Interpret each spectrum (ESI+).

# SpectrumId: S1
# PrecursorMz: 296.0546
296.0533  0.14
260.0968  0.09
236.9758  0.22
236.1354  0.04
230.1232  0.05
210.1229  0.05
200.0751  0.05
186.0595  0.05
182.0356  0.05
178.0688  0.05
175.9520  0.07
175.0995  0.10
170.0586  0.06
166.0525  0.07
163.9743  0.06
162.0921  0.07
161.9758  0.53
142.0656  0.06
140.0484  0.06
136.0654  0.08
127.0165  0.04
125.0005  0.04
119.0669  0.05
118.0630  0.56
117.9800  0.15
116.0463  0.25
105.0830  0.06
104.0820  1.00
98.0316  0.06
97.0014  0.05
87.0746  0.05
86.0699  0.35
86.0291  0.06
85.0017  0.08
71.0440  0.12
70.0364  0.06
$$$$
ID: By mass alone: 142.0656 C10H8N+, 104.0820 C3H10N3O+. No formula scored well. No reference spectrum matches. Eluted at 16 s.

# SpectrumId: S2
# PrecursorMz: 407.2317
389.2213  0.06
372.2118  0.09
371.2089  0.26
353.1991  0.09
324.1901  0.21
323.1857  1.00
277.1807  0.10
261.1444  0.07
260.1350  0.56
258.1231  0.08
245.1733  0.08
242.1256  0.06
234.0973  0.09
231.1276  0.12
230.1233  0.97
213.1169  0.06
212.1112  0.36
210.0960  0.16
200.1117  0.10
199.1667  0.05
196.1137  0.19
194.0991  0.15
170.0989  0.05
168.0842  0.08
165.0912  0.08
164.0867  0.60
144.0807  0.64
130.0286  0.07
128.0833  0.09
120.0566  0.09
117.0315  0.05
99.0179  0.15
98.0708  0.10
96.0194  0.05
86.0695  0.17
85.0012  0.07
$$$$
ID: Precursor loses 2 H2O to 371.2089. By mass alone: 144.0807 C10H10N+, 98.0708 C4H8N3+. No formula scored well. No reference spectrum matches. Eluted at 126 s.

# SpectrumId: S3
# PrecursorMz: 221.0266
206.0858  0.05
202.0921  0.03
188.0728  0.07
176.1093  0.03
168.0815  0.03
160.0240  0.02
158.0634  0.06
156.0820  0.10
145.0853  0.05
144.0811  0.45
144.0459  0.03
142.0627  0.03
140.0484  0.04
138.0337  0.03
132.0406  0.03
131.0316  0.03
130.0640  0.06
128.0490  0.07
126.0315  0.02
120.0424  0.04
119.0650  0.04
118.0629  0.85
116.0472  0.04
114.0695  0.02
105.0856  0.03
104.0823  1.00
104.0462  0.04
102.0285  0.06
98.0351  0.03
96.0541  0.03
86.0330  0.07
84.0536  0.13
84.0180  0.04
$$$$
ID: No formula scored well. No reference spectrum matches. Eluted at 18 s.

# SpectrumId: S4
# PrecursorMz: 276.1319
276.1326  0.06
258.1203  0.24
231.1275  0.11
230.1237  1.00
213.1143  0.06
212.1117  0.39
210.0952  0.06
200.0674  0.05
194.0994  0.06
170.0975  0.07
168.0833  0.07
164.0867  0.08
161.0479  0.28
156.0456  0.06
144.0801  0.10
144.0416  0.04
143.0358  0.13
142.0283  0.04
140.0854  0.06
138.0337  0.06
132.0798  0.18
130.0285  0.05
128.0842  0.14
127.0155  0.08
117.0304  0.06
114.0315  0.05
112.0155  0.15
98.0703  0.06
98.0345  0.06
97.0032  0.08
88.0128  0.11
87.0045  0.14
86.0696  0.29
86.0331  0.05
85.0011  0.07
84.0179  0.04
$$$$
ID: Precursor loses H2O to 258.1203. By mass alone: 144.0801 C10H10N+, 98.0345 C3H4N3O+. No formula scored well. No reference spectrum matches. Eluted at 24 s.

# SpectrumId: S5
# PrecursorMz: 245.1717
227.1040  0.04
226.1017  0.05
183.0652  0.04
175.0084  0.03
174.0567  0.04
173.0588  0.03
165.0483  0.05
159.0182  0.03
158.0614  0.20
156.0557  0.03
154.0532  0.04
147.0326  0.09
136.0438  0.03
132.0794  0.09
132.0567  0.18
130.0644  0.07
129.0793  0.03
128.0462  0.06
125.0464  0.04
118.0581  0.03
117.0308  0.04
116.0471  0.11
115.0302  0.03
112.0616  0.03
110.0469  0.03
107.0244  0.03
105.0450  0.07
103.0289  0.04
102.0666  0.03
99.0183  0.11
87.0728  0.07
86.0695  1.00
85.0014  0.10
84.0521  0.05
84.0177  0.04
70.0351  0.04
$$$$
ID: No formula scored well. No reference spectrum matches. Eluted at 135 s.

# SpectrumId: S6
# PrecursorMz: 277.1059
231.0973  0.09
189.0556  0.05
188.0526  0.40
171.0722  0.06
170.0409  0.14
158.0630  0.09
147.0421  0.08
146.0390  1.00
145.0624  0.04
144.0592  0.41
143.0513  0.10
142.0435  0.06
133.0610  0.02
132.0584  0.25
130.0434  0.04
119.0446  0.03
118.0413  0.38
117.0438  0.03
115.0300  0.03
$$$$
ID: Probably not a sample metabolite as such: calcium adduct ion, CaC13H21N2S+. (p = 0.50). Eluted at 114 s.

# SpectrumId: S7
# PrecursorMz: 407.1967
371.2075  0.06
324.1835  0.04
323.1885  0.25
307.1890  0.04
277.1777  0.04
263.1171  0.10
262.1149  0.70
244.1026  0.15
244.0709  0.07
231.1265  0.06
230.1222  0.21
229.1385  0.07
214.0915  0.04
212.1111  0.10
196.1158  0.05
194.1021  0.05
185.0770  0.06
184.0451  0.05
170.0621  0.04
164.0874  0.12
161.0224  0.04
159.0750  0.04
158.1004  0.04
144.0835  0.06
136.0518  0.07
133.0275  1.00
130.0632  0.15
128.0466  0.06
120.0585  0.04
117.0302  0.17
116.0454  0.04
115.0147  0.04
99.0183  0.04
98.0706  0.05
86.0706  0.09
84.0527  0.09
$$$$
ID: By mass alone: 98.0706 C4H8N3+, 86.0706 C3H8N3+. Formula candidates: C16H31N4O6S+ 0.10. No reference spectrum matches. Eluted at 133 s.

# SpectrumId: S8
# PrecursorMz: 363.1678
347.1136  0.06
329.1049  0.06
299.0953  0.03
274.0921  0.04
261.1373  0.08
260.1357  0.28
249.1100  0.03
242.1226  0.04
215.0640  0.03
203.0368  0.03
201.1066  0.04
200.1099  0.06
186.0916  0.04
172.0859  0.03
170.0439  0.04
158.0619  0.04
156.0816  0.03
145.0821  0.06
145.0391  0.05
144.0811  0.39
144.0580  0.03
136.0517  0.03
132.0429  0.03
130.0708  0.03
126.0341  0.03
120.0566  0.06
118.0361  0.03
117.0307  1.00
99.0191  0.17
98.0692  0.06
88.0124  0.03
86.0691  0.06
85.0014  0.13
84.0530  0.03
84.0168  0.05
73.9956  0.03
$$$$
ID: By mass alone: 144.0811 C10H10N+, 99.0191 C3H3N2O2+. No formula scored well. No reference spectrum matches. Eluted at 90 s.

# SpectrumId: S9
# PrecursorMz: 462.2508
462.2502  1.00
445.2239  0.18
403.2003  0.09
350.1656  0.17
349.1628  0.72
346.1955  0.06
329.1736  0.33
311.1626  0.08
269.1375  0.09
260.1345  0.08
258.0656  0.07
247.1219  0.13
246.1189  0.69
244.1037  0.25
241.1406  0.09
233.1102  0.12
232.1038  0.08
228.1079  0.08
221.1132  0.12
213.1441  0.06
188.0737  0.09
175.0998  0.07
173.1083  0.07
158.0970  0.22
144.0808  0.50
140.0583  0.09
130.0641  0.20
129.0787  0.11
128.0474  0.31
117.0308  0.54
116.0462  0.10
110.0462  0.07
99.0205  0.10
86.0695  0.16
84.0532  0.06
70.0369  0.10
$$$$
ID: Precursor loses NH3 to 445.2239. By mass alone: 158.0970 C11H12N+, 144.0808 C10H10N+. No formula scored well. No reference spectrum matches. Eluted at 144 s.

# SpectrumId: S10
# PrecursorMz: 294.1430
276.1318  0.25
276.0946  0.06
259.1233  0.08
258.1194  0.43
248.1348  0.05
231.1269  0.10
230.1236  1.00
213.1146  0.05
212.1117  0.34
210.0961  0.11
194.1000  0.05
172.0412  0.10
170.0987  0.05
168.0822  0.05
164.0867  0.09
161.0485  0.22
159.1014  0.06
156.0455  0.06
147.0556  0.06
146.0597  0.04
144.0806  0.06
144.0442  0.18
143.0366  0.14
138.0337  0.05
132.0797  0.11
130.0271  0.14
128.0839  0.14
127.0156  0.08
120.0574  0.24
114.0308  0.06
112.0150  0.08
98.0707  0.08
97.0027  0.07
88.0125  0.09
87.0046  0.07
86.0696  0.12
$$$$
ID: Precursor loses H2O to 276.1318. By mass alone: 144.0806 C10H10N+, 98.0707 C4H8N3+. Formula candidates: C9H20N5O6+ 0.25. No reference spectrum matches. Eluted at 28 s.

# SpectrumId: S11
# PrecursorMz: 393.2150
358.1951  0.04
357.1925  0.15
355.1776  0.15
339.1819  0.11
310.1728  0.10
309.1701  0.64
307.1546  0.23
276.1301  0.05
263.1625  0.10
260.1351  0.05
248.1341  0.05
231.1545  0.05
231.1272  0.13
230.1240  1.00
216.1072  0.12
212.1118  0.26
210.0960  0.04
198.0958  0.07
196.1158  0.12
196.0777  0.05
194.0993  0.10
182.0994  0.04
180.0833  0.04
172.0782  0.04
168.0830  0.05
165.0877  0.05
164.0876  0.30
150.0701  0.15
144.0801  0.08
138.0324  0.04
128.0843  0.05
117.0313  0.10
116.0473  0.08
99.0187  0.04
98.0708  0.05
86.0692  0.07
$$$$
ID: Precursor loses 2 H2O to 357.1925, 3 H2O to 339.1819. By mass alone: 144.0801 C10H10N+. No formula scored well. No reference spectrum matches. Eluted at 60 s.

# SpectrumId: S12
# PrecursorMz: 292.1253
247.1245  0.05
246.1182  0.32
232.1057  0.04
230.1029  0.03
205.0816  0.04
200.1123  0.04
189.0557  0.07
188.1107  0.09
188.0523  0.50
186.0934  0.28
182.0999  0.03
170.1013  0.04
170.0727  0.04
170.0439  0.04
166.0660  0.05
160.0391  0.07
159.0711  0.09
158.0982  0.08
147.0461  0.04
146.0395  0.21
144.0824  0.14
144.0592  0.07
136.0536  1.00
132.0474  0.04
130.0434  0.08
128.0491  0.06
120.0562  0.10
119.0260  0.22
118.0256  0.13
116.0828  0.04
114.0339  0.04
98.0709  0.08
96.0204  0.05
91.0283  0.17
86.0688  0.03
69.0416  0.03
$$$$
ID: Precursor loses CH2O2 to 246.1182. By mass alone: 98.0709 C4H8N3+, 91.0283 C5H3N2+. No formula scored well. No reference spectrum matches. Eluted at 87 s.

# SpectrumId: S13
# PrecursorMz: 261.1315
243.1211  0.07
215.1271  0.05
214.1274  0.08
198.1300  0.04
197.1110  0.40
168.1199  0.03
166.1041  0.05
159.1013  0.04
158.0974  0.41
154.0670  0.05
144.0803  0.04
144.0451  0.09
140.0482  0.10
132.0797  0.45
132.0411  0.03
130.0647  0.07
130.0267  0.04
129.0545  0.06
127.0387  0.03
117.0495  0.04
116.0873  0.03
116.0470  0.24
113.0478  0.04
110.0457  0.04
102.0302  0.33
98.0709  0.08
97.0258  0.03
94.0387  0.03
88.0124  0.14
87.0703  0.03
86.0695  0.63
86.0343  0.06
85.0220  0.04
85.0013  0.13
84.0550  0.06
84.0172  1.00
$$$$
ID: By mass alone: 98.0709 C4H8N3+, 84.0550 C3H6N3+. No formula scored well. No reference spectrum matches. Eluted at 45 s.

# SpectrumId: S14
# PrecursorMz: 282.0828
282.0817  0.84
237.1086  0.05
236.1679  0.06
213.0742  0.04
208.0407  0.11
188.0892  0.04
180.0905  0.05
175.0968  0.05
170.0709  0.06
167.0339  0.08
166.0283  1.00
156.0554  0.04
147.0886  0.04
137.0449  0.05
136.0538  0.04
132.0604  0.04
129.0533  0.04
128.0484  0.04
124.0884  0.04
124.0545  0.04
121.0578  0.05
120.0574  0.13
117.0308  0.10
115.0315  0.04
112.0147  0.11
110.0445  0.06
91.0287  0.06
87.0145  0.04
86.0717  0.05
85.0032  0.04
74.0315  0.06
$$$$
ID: By mass alone: 170.0709 C10H8N3+, 91.0287 C5H3N2+. No formula scored well. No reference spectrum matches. Eluted at 125 s.

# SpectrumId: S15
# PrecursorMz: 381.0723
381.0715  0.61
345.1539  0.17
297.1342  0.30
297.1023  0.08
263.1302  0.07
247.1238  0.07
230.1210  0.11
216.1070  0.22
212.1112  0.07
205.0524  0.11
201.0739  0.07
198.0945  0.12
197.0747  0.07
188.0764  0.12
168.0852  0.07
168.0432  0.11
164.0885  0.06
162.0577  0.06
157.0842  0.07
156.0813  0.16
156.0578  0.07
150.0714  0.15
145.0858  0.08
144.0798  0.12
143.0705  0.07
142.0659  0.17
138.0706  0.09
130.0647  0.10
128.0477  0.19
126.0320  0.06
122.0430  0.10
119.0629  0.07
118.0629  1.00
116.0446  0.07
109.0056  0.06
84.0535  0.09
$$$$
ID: Likely inorganic or metal-containing ion. This scan alone may not settle the call. (p = 0.63). Eluted at 17 s.

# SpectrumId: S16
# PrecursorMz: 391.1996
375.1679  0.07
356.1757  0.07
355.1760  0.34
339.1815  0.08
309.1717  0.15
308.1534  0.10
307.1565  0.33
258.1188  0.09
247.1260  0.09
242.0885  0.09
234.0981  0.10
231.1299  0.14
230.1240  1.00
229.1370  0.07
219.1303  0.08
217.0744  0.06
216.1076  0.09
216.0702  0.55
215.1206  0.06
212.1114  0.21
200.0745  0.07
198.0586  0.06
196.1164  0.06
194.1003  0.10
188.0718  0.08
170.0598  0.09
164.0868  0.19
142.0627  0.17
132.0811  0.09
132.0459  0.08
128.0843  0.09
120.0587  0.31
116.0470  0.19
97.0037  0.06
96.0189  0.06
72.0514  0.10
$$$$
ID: By mass alone: 132.0811 C9H10N+, 96.0189 C3H2N3O+. No formula scored well. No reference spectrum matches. Eluted at 104 s.

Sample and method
Source: Tricholoma murrillianum
Mass spectrometer: impact HD
Run details: material: mushroom fruiting body tissue; setting: wild collected, mushroom festival, rural; extract: methanol
Study: Mount Pisgah Mushrooms 2019 Samples
Keywords: Mushrooms, Mount Pisgah
Repository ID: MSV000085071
